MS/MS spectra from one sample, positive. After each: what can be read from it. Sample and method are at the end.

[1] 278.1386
163.087, int 42; 176.144, int 34 C12H18N+; 232.097, int 19 C13H14NO3+ loss of C2H6O; 232.134, int 20 C14H18NO2+ loss of CH2O2; 246.113, int 32 C14H16NO3+ loss of CH4O; 260.093, int 21; 260.131, int 47; 260.165, int 26; 261.125, int 23; 278.139, int 999 precursor
Call: Likely formula C15H19NO4 ([M+H]+, ion C15H20NO4+). (p = 0.80). Observed at 123 s.

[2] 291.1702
202.122, int 36; 245.128, int 48 C14H17N2O2+ loss of C2H6O; 247.108, int 41 C13H15N2O3+ loss of C3H8; 247.144, int 58 C14H19N2O2+ loss of C2H4O; 255.077, int 58; 273.087, int 144; 273.125, int 106; 273.159, int 961 C16H21N2O2+ loss of H2O; 274.144, int 38; 291.171, int 999 precursor
Call: Tentatively Procaterol, CCC(NC(C)C)C(O)c1ccc(O)c2nc(O)ccc12 or a related isomer (C16H22N2O3, [M+H]+). (p = 0.61). Observed at 124 s.
Structure candidates for C16H22N2O3 [M+H]+, most likely first: Procaterol, CCC(NC(C)C)C(O)c1ccc(O)c2nc(O)ccc12 (0.38); CC1CC23NC4CCN2C(=O)CCC32C(CC(=O)C42)C1O (in silico) (0.03); none of these (0.59)

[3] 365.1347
158.084, int 124 C10H10N2+•; 302.102, int 62 C16H16NO5+ loss of CH5NO2; 303.133, int 75 C16H19N2O4+ loss of CH2O3; 319.127, int 107; 329.111, int 70; 347.085, int 54; 347.124, int 234 C17H19N2O6+ loss of H2O; 347.161, int 99; 348.115, int 101; 365.135, int 999 precursor
Call: Best ion formula, uncertain: C17H21N2O7+. (p = 0.65). Observed at 124 s.

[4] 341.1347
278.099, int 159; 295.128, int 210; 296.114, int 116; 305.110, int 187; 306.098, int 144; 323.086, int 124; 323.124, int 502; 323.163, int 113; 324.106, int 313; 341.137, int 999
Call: Losses from the precursor: H2O to 323.124, H2O + NH3 to 306.098, CH3NO to 296.114, CH2O2 to 295.128. No formula scored well. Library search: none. Observed at 127 s.

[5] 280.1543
192.102, int 24 C11H14NO2+ loss of C4H8O2; 218.118, int 28 C13H16NO2+ loss of C2H6O2; 220.134, int 18 C13H18NO2+ loss of C2H4O2; 234.112, int 32 C13H16NO3+ loss of C2H6O; 234.148, int 39; 235.109, int 16; 262.105, int 77; 262.145, int 48 C15H20NO3+ loss of H2O; 263.104, int 23; 280.155, int 999 precursor
Call: Best ion formula, uncertain: C15H22NO4+. (p = 0.80). Observed at 128 s.

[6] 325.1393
261.122, int 56; 265.118, int 40 C13H17N2O4+ loss of C2H4O2; 279.096, int 48; 279.133, int 83 C14H19N2O4+ loss of CH2O2; 289.117, int 67; 290.103, int 47 C15H16NO5+ loss of H2O + NH3; 307.091, int 79; 307.129, int 273 C15H19N2O5+ loss of H2O; 308.114, int 95; 325.140, int 999 precursor
Call: Likely formula C15H20N2O6 ([M+H]+, ion C15H21N2O6+). (p = 0.73). Observed at 131 s.

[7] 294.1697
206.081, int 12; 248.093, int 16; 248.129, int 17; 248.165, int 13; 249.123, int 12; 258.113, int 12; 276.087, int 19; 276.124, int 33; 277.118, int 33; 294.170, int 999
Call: Best ion formula, uncertain: C16H24NO4+. Observed at 132 s.

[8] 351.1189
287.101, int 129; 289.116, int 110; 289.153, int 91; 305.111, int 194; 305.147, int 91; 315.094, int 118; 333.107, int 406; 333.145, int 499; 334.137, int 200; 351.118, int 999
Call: Best ion formula, uncertain: C16H19N2O7+. Another ion of the same compound would help confirm this. Observed at 133 s.

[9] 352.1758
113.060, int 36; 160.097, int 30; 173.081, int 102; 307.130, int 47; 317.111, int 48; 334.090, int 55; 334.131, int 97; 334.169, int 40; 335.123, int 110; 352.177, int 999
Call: Best ion formula, uncertain: C18H26NO6+. The call may need more than this one scan. Observed at 133 s.

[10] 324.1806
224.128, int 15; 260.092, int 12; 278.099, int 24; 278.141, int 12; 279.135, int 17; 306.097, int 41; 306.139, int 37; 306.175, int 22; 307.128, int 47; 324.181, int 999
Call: Best ion formula, uncertain: C17H26NO5+. This scan alone may not settle the call. Observed at 135 s.

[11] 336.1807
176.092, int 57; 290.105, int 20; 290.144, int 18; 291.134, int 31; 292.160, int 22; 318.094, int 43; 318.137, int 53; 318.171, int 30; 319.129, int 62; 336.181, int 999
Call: Best ion formula, uncertain: C18H26NO5+. The call may need more than this one scan. Observed at 136 s.

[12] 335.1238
285.087, int 46 C15H13N2O4+ loss of CH6O2; 289.119, int 92 C15H17N2O4+ loss of CH2O2; 291.134, int 77 C15H19N2O4+ loss of CO2; 303.096, int 52 C15H15N2O5+ loss of CH4O; 307.128, int 45 C15H19N2O5+ loss of CO; 317.113, int 234 C16H17N2O5+ loss of H2O; 317.150, int 144; 318.099, int 35 C16H16NO6+ loss of NH3; 318.138, int 47; 335.124, int 999 precursor
Call: Best ion formula, uncertain: C16H19N2O6+. Another ion of the same compound would help confirm this. (p = 0.75). Observed at 137 s.

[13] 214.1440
86.096, int 433 C5H12N+; 95.049, int 187 C6H7O+; 128.071, int 113 C6H10NO2+ loss of C5H10O; 140.071, int 114 C7H10NO2+ loss of C4H10O; 141.000, int 999; 158.027, int 505; 168.139, int 178 C10H18NO+ loss of CH2O2; 186.149, int 216 C10H20NO2+ loss of CO; 196.133, int 343 C11H18NO2+ loss of H2O; 214.143, int 832 precursor
Call: Composition C11H20NO3+; not identified further. (p = 1.00). Observed at 137 s.
Structure candidates for C11H21NO4 [M+H-H2O]+, most likely first: 6-(5-hydroxypentylamino)-6-oxohexanoic acid, O=C(O)CCCCC(=O)NCCCCCO (0.14); none of these (0.86)

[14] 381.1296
317.110, int 242 C13H19NO8+•; 319.129, int 138 C16H19N2O5+ loss of CH2O3; 321.109, int 133 C15H17N2O6+ loss of C2H4O2; 335.123, int 313 C16H19N2O6+ loss of CH2O2; 345.106, int 142; 363.118, int 608 C17H19N2O7+ loss of H2O; 363.157, int 322; 364.104, int 186 C17H18NO8+ loss of NH3; 364.147, int 215; 381.128, int 999 precursor
Call: Best ion formula, uncertain: C17H21N2O8+. This scan alone may not settle the call. (p = 0.78). Observed at 138 s.

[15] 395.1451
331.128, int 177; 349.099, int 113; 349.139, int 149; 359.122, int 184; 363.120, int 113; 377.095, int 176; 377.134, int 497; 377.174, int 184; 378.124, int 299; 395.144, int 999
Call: Best ion formula, uncertain: C18H23N2O8+. Observed at 141 s.

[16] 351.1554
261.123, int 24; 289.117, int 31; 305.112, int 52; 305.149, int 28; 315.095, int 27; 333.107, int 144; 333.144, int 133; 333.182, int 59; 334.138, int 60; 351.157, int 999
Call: Best ion formula, uncertain: C17H23N2O6+. This scan alone may not settle the call. Observed at 142 s.

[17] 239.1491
89.060, int 999 C4H9O2+; 107.071, int 25; 114.066, int 65; 126.091, int 94; 133.086, int 444 C6H13O3+; 151.097, int 33; 177.112, int 52 C8H17O4+ loss of C2H6O2; 221.096, int 22; 221.129, int 42
Call: [M+H]+ of C10H22O6, probably pentaethylene glycol, OCCOCCOCCOCCOCCO. Class: Organooxygen compounds. (p = 0.83). Observed at 146 s.
Structure candidates for C10H22O6 [M+H]+, most likely first: pentaethylene glycol, OCCOCCOCCOCCOCCO (0.83); none of these (0.17)

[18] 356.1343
275.092, int 393 C15H15O5+ loss of CH7NO3; 293.107, int 392; 303.123, int 359; 320.115, int 377; 321.099, int 686; 321.136, int 333; 338.085, int 341; 338.122, int 629 C16H20NO7+ loss of H2O; 339.111, int 999; 356.135, int 553 precursor
Call: Composition C16H22NO8+; not identified further. (p = 0.98). Observed at 146 s.

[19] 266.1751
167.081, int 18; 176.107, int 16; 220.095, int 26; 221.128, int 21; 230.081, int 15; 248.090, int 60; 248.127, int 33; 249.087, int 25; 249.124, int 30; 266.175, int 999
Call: Composition C15H24NO3+; not identified further. Observed at 147 s.

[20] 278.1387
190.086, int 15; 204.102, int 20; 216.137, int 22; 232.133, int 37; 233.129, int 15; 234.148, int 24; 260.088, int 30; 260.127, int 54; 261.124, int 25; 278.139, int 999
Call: Likely formula C15H19NO4 ([M+H]+, ion C15H20NO4+). Observed at 147 s.

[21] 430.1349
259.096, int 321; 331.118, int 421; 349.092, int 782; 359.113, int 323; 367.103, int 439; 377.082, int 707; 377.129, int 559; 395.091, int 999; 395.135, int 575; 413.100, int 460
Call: Likely formula C18H20O11 ([M+NH4]+, ion C18H24NO11+). Observed at 150 s.

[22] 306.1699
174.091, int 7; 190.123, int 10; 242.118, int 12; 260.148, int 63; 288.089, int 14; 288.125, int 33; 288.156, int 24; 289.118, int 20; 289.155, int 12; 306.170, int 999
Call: Composition C17H24NO4+; not identified further. This scan alone may not settle the call. Observed at 153 s.

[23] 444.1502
301.107, int 283 C17H17O5+; 317.102, int 352 C17H17O6+; 345.097, int 604 C18H17O7+ loss of CH9NO4; 363.108, int 661 C18H19O8+ loss of CH7NO3; 373.092, int 326 C19H17O8+ loss of H9NO3; 381.119, int 370 C18H21O9+ loss of CH5NO2; 391.101, int 655 C19H19O9+ loss of 2 H2O + NH3; 391.141, int 368; 409.111, int 999; 427.123, int 438 C19H23O11+ loss of NH3
Call: Likely formula C19H22O11 ([M+NH4]+, ion C19H26NO11+). (p = 0.96). Observed at 154 s.

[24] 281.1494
110.060, int 30 C6H8NO+; 174.091, int 27 C11H12NO+; 192.101, int 27 C11H14NO2+ loss of C3H7NO2; 220.098, int 28 C12H14NO3+ loss of C2H7NO; 235.108, int 29 C12H15N2O3+ loss of C2H6O; 245.129, int 190 C14H17N2O2+ loss of 2 H2O; 263.104, int 57; 263.139, int 207 C14H19N2O3+ loss of H2O; 264.122, int 37; 281.150, int 999 precursor
Call: Best ion formula, uncertain: C14H21N2O4+. This scan alone may not settle the call. (p = 0.85). Observed at 154 s.

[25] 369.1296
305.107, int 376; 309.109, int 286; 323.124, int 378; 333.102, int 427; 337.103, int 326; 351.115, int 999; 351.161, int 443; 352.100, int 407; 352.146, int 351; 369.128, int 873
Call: Losses from the precursor: CH4O to 337.103, CH2O2 to 323.124, C2H4O2 to 309.109. No formula scored well. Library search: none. Observed at 156 s.

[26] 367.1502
114.091, int 109 C6H12NO+; 303.095, int 88; 303.128, int 91; 321.144, int 85 C16H21N2O5+ loss of CH2O2; 331.127, int 115; 335.123, int 105 C16H19N2O6+ loss of CH4O; 349.100, int 164; 349.140, int 382 C17H21N2O6+ loss of H2O; 350.127, int 126; 367.151, int 999 precursor
Call: Best ion formula, uncertain: C17H23N2O7+. Another ion of the same compound would help confirm this. (p = 0.67). Observed at 158 s.

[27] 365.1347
301.118, int 118 C16H17N2O4+ loss of CH2O2 + H2O; 303.132, int 112; 305.111, int 87; 319.127, int 131; 333.107, int 82 C16H17N2O6+ loss of CH4O; 347.123, int 462 C17H19N2O6+ loss of H2O; 347.162, int 230; 348.111, int 99; 348.154, int 81; 365.134, int 999 precursor
Call: Best ion formula, uncertain: C17H21N2O7+. This scan alone may not settle the call. (p = 0.75). Observed at 158 s.

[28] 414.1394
114.091, int 932; 333.097, int 674 C17H17O7+ loss of CH7NO3; 333.134, int 386; 351.107, int 429 C17H19O8+ loss of CH5NO2; 361.090, int 448 C18H17O8+ loss of 2 H2O + NH3; 361.132, int 422; 379.099, int 999; 379.141, int 365; 396.125, int 354; 397.110, int 646
Call: Composition C18H24NO10+; not identified further. (p = 0.96). Observed at 159 s.

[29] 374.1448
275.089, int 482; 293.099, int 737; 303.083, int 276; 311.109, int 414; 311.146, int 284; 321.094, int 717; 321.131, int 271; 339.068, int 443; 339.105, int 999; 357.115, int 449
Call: Composition C16H24NO9+; not identified further. This scan alone may not settle the call. Observed at 159 s.

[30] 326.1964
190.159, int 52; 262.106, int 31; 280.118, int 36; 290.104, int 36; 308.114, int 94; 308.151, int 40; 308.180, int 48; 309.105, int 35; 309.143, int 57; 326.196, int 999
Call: Probably not a sample metabolite as such: calcium adduct ion, CaC11H32N3O5+. (p = 0.65). Observed at 160 s.

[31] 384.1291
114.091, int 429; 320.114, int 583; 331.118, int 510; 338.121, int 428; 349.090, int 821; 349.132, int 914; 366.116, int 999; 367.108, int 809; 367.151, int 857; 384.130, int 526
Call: Composition C17H22NO9+; not identified further. Another ion of the same compound would help confirm this. Observed at 162 s.

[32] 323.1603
166.086, int 55 C9H12NO2+; 261.123, int 61 C14H17N2O3+ loss of C2H6O2; 263.102, int 72 C13H15N2O4+ loss of C3H8O; 277.117, int 120 C14H17N2O4+ loss of C2H6O; 291.097, int 73; 291.134, int 53 C15H19N2O4+ loss of CH4O; 305.112, int 265; 305.149, int 138 C16H21N2O4+ loss of H2O; 306.097, int 68; 323.161, int 999 precursor
Call: Best ion formula, uncertain: C16H23N2O5+. Another ion of the same compound would help confirm this. (p = 0.70). Observed at 165 s.

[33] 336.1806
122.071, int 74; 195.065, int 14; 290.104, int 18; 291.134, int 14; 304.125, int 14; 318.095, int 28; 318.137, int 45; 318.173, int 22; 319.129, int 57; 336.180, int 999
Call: Small ions: 122.071 C6H8N3+. No formula scored well. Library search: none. Observed at 168 s.

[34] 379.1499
315.131, int 73 C14H21NO7+•; 317.150, int 58 C17H21N2O4+ loss of CH2O3; 333.106, int 110; 333.143, int 74 C17H21N2O5+ loss of CH2O2; 343.125, int 70; 347.123, int 89 C17H19N2O6+ loss of CH4O; 361.099, int 93; 361.139, int 325 C18H21N2O6+ loss of H2O; 362.131, int 101; 379.150, int 999 precursor
Call: Best ion formula, uncertain: C18H23N2O7+. (p = 0.67). Observed at 169 s.

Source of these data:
Source given for the study: environmental samples
MS platform: Q Exactive
Material: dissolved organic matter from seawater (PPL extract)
Extract: solid phase extraction (PPL), methanol
Method: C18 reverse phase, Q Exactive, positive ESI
Project: Lab ETNP 2017 and 2018
